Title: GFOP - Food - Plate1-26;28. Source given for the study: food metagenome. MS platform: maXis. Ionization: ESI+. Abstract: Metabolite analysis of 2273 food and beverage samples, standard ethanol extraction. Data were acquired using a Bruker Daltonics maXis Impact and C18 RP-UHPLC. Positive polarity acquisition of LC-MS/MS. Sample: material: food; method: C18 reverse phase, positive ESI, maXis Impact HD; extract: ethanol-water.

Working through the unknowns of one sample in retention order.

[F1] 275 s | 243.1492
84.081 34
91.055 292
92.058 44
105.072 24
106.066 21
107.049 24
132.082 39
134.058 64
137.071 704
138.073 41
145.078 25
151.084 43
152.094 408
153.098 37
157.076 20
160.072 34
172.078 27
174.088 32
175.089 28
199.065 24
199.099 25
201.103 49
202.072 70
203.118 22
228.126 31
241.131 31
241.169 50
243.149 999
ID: Candidate ion formulas, none certain: C15H19N2O+ (score 0.82, explains 44%). If right, neutral C15H18N2O, [M+H]+. Under C15H19N2O+: fragments: 201.103 C12H13N2O+, 137.071 C7H9N2O+, 132.082 C9H10N+, 91.055 C7H7+, 84.081 C5H10N+.

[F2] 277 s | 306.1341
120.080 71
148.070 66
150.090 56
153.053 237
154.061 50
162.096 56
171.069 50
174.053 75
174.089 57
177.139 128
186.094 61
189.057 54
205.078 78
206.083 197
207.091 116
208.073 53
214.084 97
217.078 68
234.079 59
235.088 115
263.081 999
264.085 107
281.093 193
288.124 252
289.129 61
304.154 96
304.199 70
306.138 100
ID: Precursor loses H2O to 288.124. By mass alone: 154.061 C6H8N3O2+.

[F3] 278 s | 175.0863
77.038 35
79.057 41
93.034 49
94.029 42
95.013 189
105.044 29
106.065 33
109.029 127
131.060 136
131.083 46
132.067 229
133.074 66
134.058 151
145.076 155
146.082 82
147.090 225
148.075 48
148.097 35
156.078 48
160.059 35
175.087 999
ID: Precursor loses HCN to 148.075, CH2O to 145.076. By mass alone: 145.076 C9H9N2+, 131.060 C8H7N2+, 106.065 C7H8N+, 94.029 C5H4NO+.

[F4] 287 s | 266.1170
114.067 190
149.014 72
153.104 86
168.081 191 C12H10N+ (loss of C5H6O2)
179.155 164
186.092 100 C12H12NO+ (loss of C5H4O)
192.080 71 C14H10N+ (loss of C3H6O2)
193.087 94
194.094 70
195.150 80
207.103 434
208.112 440 C15H14N+ (loss of C2H2O2)
209.115 88
210.128 68 C15H16N+ (loss of C2O2)
211.105 77
220.077 78 C15H10NO+ (loss of C2H6O)
220.112 241 C16H14N+ (loss of CH2O2)
221.110 78
221.164 79
222.099 83
222.197 85
236.107 344 C16H14NO+ (loss of CH2O)
237.113 104
248.107 796 C17H14NO+ (loss of H2O)
249.110 154
250.191 462
264.151 107
266.117 999 precursor
ID: Tentative composition C17H16NO2+. (p = 0.53)

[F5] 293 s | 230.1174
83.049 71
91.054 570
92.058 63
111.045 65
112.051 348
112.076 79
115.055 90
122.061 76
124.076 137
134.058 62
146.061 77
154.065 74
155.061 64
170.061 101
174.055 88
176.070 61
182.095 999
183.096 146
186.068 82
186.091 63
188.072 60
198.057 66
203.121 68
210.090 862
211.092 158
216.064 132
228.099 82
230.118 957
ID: Tentative composition C14H16NO2+.

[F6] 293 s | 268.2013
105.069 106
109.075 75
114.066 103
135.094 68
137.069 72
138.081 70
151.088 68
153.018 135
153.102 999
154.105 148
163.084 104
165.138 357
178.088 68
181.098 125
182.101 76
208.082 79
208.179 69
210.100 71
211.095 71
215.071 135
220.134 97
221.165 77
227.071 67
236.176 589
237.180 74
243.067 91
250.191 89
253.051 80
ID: Candidate ion formulas, none certain: C14H26N3O2+ (score 0.51, explains 47%). If right, neutral C14H25N3O2, [M+H]+. Under C14H26N3O2+: peaks explained: 250.191 C14H24N3O+, 236.176 C13H22N3O+, 221.165 C13H21N2O+, 165.138 C10H17N2+, 153.102 C8H13N2O+, 114.066 C4H8N3O+, 109.075 C6H9N2+, 105.069 C8H9+. Precursor loses CH4O to 236.176.

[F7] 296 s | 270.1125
115.051 51
120.083 86
135.045 44 C8H7O2+ (loss of C8H9NO)
136.077 44
160.078 63
165.068 300
165.141 42
166.071 52
167.071 115 C9H11O3+ (loss of C7H5N)
180.080 193 C13H10N+ (loss of C3H6O3)
181.088 106
182.096 999 C13H12N+ (loss of C3H4O3)
183.101 170
185.070 61
189.080 46
196.112 59 C14H14N+ (loss of C2H2O3)
210.092 240 C14H12NO+ (loss of C2H4O2)
211.094 76
215.072 48
223.121 50
224.075 44
225.094 45
227.117 55
241.133 126
242.116 55
254.115 41
268.094 44
268.147 69
ID: Tentative composition C16H16NO3+. This ion alone may not settle the call. (p = 0.60)

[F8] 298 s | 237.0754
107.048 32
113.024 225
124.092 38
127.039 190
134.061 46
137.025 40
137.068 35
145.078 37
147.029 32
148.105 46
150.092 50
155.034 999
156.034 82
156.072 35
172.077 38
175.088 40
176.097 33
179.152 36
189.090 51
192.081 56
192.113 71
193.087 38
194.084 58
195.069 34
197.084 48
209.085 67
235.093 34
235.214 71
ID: Candidate ion formulas, none certain: C12H13O5+ (score 0.65, explains 37%). If right, neutral C12H12O5, [M+H]+. Under C12H13O5+: peaks explained: 155.034 C7H7O4+, 127.039 C6H7O3+, 113.024 C5H5O3+.

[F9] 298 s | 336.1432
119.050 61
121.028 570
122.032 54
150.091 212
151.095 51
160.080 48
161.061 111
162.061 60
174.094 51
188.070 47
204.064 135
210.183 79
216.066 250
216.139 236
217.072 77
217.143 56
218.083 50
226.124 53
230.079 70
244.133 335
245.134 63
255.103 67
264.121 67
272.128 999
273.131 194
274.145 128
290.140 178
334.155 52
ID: Candidate ion formulas, none certain: C17H22NO6+ (score 0.56, explains 66%). If right, neutral C17H21NO6, [M+H]+. Under C17H22NO6+: fragments: 290.140 C16H20NO4+, 274.145 C16H20NO3+, 272.128 C16H18NO3+, 244.133 C15H18NO2+, 216.139 C14H18NO+, 216.066 C12H10NO3+, 161.061 C10H9O2+, 150.091 C9H12NO+, 121.028 C7H5O2+, 119.050 C8H7O+. Precursor loses CH2O2 + H2O to 272.128.

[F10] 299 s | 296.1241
81.070 55 C6H9+
103.054 54 C8H7+ (loss of C5H11N3O5)
120.075 51
149.071 65 C8H9N2O+ (loss of C5H9NO4)
155.071 55 C8H11O3+ (loss of C5H7N3O2)
157.076 61 C10H9N2+ (loss of C3H9NO5)
162.054 53 C9H8NO2+ (loss of C4H10N2O3)
175.088 59
178.097 999 C9H12N3O+ (loss of C4H6O4)
179.099 141
191.107 57 C12H15O2+ (loss of CH3N3O3)
192.110 57
200.069 59
216.102 50
220.100 63
220.151 65
224.090 50
225.103 58
227.100 51
228.106 55
239.114 61
240.072 85
250.127 64
251.117 57
253.150 63
294.119 92
294.161 84
ID: Tentative composition C13H18N3O5+. Likely class: Carboxylic acids and derivatives. (p = 0.56).
Candidates for C13H17N3O5 [M+H]+, with the chance of each: CC(O)C(=O)NC(Cc1ccc(NC(N)=O)cc1)C(=O)O (in silico) 11% | other 89%

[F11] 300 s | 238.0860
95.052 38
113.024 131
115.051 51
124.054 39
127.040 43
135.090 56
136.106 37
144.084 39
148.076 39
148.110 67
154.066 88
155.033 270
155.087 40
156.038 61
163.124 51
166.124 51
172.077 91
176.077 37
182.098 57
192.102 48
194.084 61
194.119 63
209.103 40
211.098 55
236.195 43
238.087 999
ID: By mass alone: 115.051 C4H7N2O2+.

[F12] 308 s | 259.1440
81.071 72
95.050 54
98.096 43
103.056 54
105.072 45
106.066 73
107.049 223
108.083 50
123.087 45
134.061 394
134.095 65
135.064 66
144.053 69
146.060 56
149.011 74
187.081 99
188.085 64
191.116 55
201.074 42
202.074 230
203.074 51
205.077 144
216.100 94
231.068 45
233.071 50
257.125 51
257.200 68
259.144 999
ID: Ion C15H19N2O2+, likely [M+H]+ of C15H18N2O2; structure open.

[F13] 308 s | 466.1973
163.085 96
225.101 113
226.108 58 C11H16NO4+
272.115 65 C15H16N2O3+•
285.125 259 C19H15N3+•
286.125 68
297.124 146 C17H17N2O3+ (loss of C8H11NO3)
304.116 202
319.129 77 C16H19N2O5+ (loss of C9H9NO)
331.133 65 C22H19O3+ (loss of C3H9N3O3)
332.136 56
333.150 73 C22H21O3+ (loss of C3H7N3O3)
334.154 54
343.132 126 C23H19O3+ (loss of C2H9N3O3)
378.147 107 C23H22O5+•
388.164 62 C23H22N3O3+ (loss of C2H6O3)
389.155 102
390.149 54
391.150 97
392.160 74 C22H22N3O4+ (loss of C3H6O2)
393.167 97 C22H23N3O4+•
404.161 67 C23H22N3O4+ (loss of C2H6O2)
406.177 588 C23H24N3O4+ (loss of C2H4O2)
407.176 182
450.169 59
451.174 171 C24H25N3O6+•
464.195 53
466.198 999 precursor
ID: Ion C25H28N3O6+, likely [M+H]+ of C25H27N3O6; structure open. (p = 0.74).
Candidates for C25H27N3O6 [M+H]+, with the chance of each: Uroerythrin, C=CC1=C(C)C(=O)N=C1C=c1[nH]c(=Cc2[nH]c(O)c(C)c2CCC(=O)O)c(CCC(=O)O)c1C 32% | C=CC1=C(C)C(=Cc2[nH]c(C=C3NC(=O)C(C)=C3CCC(=O)O)c(CCC(=O)O)c2C)NC1=O 10% | C=CC1=C(C)C(=O)NC1=Cc1[nH]c(C=C2NC(=O)C(C)=C2CCC(=O)O)c(CCC(=O)O)c1C 9% | C=CC1=C(C)C(C=c2[nH]c(=Cc3[nH]c(O)c(C)c3CCC(=O)O)c(CCC(=O)O)c2C)=NC1=O 7% | C=Cc1c(C=c2[nH]c(=CC3=NC(=O)C(C)=C3CCC(=O)O)c(CCC(=O)O)c2C)[nH]c(O)c1C 4% | other 38%

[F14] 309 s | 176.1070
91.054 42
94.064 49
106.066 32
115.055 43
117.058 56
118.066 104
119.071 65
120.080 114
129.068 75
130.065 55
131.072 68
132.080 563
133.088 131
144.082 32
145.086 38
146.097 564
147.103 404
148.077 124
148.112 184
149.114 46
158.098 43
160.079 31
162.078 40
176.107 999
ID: Tentative composition C11H14NO+. The call may need more than this one scan.

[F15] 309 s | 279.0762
114.065 43
167.118 31
179.153 51
193.171 49
205.076 999 C14H9N2+ (loss of C2H2O3)
206.080 131
220.131 34
222.194 22
233.071 583 C15H9N2O+ (loss of CH2O2)
234.072 65
250.192 126
251.081 263 C15H11N2O2+ (loss of CO)
252.084 31
264.207 150
279.074 24 precursor
ID: Ion C16H11N2O3+, likely [M+H]+ of C16H10N2O3; structure open. This scan alone may not settle the call. (p = 0.92).
Candidates for C16H10N2O3 [M+H]+, with the chance of each: 1-(furan-3-yl)-9H-pyrido[3,4-b]indole-3-carboxylic acid, O=C(O)c1cc2c([nH]c3ccccc32)c(-c2ccoc2)n1 31% | Dehydroxymethylflazine, O=C(O)c1cc2c([nH]c3ccccc32)c(-c2ccco2)n1 7% | 11-oxo-5,10-dihydroindolo[3,2-b]quinoline-9-carboxylic acid, O=C(O)c1cccc2c1[nH]c1c(=O)c3ccccc3[nH]c12 5% | O=C(O)c1ccnc2cc(-c3cc4ccccc4o3)[nH]c12 4% | other 53%
